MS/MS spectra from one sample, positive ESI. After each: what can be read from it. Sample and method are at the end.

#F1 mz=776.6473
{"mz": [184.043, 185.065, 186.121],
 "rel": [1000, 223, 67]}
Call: Best ion formula, uncertain: C44H89NO7P+. What was isolated is the M+2 isotope of that ion. Eluted at 1391 s.

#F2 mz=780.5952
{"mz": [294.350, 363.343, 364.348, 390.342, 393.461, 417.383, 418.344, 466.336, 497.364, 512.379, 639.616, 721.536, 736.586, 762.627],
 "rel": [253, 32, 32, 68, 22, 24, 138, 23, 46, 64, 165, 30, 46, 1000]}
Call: Composition C45H83NO7P+; not identified further. This scan alone may not settle the call. Some main peaks are unassigned, so the spectrum may be mixed. Eluted at 1376 s.

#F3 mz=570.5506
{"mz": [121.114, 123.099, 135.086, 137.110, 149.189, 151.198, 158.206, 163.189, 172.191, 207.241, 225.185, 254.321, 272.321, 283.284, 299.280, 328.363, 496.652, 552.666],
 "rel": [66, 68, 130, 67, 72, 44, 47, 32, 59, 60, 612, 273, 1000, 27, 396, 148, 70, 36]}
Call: Best ion formula, uncertain: C35H72NO4+. This scan alone may not settle the call. Some main peaks are unassigned, so the spectrum may be mixed. Eluted at 1372 s.

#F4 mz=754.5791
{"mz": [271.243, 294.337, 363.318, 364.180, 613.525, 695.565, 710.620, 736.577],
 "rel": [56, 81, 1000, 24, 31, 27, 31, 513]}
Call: Composition C43H81NO7P+; not identified further. This scan alone may not settle the call. Eluted at 1378 s.

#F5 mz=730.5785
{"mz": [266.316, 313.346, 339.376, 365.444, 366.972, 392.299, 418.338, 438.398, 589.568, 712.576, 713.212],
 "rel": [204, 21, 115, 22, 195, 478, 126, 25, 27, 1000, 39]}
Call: Best ion formula, uncertain: C41H81NO7P+. Eluted at 1385 s.

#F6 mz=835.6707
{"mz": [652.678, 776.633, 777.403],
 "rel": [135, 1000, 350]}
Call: Likely the lipid SM 42:2;O2 (C47H93N2O6P, [M+Na]+). This scan alone may not settle the call. (p = 0.89). Eluted at 1403 s.
Peaks: 776.633 C45H88NNaO5P+

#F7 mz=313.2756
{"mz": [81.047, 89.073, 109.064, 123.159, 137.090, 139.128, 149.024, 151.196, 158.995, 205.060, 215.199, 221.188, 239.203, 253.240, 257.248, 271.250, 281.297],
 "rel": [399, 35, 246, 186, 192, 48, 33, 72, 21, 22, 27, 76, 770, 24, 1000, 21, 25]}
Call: Composition C19H37O3+; not identified further. Eluted at 1414 s.

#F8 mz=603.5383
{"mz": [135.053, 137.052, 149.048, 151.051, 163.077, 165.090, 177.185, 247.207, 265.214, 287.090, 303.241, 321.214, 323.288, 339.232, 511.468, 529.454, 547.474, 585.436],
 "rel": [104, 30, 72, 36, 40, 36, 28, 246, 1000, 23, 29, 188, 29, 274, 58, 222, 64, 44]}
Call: Best ion formula, uncertain: C39H71O4+. Eluted at 1413 s.

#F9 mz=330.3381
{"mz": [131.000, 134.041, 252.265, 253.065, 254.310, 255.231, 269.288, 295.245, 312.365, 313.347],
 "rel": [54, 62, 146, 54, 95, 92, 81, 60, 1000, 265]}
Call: Best ion formula, uncertain: C20H44NO2+. Some main peaks are unassigned, so the spectrum may be mixed. Eluted at 1396 s.

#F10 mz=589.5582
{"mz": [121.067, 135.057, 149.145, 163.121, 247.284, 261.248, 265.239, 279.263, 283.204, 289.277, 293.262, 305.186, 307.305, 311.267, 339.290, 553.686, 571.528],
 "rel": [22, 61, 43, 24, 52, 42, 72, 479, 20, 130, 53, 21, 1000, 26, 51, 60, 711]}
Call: Best ion formula, uncertain: C39H73O3+. This scan alone may not settle the call. Some main peaks are unassigned, so the spectrum may be mixed. Eluted at 1391 s.

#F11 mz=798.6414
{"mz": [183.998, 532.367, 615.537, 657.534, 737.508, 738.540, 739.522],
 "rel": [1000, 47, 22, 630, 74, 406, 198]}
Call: Best ion formula, uncertain: C46H89NO7P+. Some main peaks are unassigned, so the spectrum may be mixed. Eluted at 1375 s.

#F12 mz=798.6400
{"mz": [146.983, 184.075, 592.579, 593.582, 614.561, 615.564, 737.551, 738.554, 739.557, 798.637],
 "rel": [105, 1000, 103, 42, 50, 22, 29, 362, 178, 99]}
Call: Tentatively the lipid PC O-38:3 (C46H88NO7P, [M+H]+). This scan alone may not settle the call. (p = 0.68). Eluted at 1386 s.
Peaks: 798.637 C46H89NO7P+ (precursor); 184.075 C5H15NO4P+

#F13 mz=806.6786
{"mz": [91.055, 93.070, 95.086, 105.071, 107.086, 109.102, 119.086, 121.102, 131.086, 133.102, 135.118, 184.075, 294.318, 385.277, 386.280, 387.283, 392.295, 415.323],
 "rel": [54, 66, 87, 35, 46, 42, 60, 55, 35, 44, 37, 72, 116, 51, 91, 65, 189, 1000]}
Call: Low-mass fragments fit 121.102 C9H13+, 119.086 C9H11+, 95.086 C7H11+, 93.070 C7H9+, 91.055 C7H7+. No formula scored well. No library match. Eluted at 1381 s.

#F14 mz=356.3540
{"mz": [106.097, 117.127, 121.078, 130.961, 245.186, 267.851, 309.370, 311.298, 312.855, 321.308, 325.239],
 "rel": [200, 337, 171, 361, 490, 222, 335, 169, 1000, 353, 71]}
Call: Composition C22H46NO2+; not identified further. Some main peaks are unassigned, so the spectrum may be mixed. Eluted at 1393 s.

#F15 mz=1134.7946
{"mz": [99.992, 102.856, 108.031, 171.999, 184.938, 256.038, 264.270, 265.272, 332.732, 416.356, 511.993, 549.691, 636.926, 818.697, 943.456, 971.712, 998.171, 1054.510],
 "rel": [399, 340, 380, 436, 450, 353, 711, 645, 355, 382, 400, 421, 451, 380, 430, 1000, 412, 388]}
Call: Tentatively iGb3Cer t18:0/24:1, CCCCCCCCC=CCCCCCCCCCCCCCC(=O)NC(COC1OC(CO)C(OC2OC(CO)C(O)C(OC3OC(CO)C(O)C(O)C3O)C2O)C(O)C1O)C(O)C(O)CCCCCCCCCCCCCC or a related isomer (C60H113NO19, [M+H-H2O]+). Eluted at 1376 s.

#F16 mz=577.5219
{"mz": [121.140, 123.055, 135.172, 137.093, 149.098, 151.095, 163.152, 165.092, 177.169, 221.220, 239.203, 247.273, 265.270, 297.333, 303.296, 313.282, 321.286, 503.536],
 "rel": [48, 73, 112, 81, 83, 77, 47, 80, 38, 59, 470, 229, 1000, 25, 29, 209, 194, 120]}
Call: Best ion formula, uncertain: C37H69O4+. Some main peaks are unassigned, so the spectrum may be mixed. Eluted at 1407 s.

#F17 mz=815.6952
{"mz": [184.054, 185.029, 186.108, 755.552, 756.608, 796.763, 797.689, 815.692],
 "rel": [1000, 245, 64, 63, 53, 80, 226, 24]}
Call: Tentatively the lipid SM 42:2;O2 (C47H93N2O6P, [M+H]+). What was isolated is the M+2 isotope of that ion. (p = 0.55). Eluted at 1403 s.

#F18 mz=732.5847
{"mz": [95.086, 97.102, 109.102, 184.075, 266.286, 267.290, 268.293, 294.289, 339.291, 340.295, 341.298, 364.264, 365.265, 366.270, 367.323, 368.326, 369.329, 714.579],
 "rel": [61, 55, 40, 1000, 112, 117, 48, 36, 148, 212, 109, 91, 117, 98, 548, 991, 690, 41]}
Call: Best ion formula, uncertain: C41H81NO7P+. What was isolated is the M+2 isotope of that ion. (p = 0.70). Eluted at 1388 s.

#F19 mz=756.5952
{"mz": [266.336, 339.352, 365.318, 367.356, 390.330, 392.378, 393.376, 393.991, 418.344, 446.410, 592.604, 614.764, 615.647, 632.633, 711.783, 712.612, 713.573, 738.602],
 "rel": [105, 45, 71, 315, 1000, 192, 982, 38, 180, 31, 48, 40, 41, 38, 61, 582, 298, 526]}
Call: Best ion formula, uncertain: C43H83NO7P+. This scan alone may not settle the call. Eluted at 1399 s.

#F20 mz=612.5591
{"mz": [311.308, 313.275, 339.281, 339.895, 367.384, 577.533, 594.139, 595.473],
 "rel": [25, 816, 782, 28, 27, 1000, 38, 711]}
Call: Composition C37H74NO5+; not identified further. Some main peaks are unassigned, so the spectrum may be mixed. Eluted at 1406 s.

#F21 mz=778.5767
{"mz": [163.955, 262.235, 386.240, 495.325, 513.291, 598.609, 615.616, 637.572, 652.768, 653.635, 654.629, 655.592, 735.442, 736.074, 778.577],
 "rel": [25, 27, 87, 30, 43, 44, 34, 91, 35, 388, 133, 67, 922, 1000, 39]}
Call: Best ion formula, uncertain: C43H82NNaO7P+. This scan alone may not settle the call. Some main peaks are unassigned, so the spectrum may be mixed. Eluted at 1402 s.

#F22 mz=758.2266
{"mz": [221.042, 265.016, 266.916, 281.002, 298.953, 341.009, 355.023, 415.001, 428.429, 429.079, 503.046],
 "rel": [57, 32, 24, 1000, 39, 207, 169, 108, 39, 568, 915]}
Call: Reads as siloxane background ion. This scan alone may not settle the call. (p = 0.93). Eluted at 1379 s.

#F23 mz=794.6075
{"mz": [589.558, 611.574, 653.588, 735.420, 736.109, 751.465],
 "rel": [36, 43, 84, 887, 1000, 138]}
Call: Composition C44H86NNaO7P+; not identified further. This scan alone may not settle the call. Some main peaks are unassigned, so the spectrum may be mixed. Eluted at 1372 s.

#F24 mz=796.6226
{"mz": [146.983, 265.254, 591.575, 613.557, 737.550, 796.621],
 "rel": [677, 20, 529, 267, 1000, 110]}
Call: Best ion formula, uncertain: C44H88NNaO7P+. (p = 0.80). Eluted at 1391 s.
Peaks: 796.621 C44H88NNaO7P+ (precursor); 737.550 C41H79NaO7P+; 613.557 C39H74NaO3+; 591.575 C39H75O3+; 146.983 C2H5NaO4P+

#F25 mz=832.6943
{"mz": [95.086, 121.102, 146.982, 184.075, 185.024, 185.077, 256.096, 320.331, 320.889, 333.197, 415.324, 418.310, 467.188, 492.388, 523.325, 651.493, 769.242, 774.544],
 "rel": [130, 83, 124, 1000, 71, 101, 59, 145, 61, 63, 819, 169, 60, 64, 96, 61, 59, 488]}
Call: Low-mass fragments fit 121.102 C9H13+, 95.086 C7H11+. No formula scored well. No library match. Eluted at 1385 s.

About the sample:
Organism: Homo sapiens
MS platform: LTQ Orbitrap Velos
Study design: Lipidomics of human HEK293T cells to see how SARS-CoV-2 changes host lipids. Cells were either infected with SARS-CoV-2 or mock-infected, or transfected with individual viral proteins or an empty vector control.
Run details: material: cells; treatment: viral protein ORF3a plasmid; time: 48 h; strain: HEK293T
Project: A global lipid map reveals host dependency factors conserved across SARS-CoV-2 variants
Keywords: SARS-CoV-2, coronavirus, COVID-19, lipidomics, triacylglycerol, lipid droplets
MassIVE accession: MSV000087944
